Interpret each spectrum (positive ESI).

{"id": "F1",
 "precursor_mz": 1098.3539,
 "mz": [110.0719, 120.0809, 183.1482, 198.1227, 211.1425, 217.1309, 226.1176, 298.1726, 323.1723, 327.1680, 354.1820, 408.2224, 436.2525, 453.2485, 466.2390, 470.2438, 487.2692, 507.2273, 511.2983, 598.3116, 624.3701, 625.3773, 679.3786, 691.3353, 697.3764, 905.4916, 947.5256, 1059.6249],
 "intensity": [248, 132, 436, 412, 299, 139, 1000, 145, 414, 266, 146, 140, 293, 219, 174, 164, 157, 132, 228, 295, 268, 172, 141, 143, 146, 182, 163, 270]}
By mass alone: 120.0809 C8H10N+. It comes off at 5.1 min.

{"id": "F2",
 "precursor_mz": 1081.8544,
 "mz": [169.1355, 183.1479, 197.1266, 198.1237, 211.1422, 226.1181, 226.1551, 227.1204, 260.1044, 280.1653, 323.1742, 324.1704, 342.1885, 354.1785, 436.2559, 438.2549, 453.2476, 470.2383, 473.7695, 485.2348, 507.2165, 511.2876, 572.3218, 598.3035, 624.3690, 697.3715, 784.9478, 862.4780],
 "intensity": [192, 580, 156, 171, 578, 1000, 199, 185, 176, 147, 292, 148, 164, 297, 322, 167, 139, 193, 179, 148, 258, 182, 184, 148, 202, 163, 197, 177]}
Best ion formula, uncertain: C69H118KO6+. Another ion of the same compound would help confirm this. It comes off at 5.1 min.

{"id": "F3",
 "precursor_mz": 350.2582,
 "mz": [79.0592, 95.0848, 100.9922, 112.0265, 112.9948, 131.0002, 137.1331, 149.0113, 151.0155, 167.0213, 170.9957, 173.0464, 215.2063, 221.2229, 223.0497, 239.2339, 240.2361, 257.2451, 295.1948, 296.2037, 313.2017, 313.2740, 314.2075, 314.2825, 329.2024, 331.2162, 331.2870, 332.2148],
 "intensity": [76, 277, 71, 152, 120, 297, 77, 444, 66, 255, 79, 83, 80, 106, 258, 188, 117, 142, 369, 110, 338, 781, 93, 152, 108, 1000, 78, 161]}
Neutral losses: HCl to 314.2825. By mass alone: 137.1331 C10H17+, 95.0848 C7H11+. It comes off at 8.0 min.

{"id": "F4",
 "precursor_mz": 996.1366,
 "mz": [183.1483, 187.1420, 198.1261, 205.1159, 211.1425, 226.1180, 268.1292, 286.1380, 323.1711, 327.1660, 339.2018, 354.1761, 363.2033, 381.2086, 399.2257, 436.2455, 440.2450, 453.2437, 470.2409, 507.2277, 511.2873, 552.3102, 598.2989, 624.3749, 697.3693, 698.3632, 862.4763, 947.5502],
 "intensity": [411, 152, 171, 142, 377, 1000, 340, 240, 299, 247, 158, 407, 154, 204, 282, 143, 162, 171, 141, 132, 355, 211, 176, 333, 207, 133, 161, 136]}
Unassigned. It comes off at 5.2 min.

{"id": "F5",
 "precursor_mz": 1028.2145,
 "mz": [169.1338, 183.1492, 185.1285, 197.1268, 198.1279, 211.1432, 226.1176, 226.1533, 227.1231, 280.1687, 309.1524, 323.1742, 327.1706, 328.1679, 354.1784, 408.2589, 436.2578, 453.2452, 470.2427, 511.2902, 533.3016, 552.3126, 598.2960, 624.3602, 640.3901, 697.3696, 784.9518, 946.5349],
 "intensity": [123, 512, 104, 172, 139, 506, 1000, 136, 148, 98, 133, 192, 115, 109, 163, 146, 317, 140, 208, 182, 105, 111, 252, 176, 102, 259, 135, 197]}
By mass alone: 169.1338 C9H17N2O+. It comes off at 5.1 min.

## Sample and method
Source: Homo sapiens
Instrument: maXis
Extract: methanol-water (4:1)
Material: breast milk
Clinical group: healthy
Method: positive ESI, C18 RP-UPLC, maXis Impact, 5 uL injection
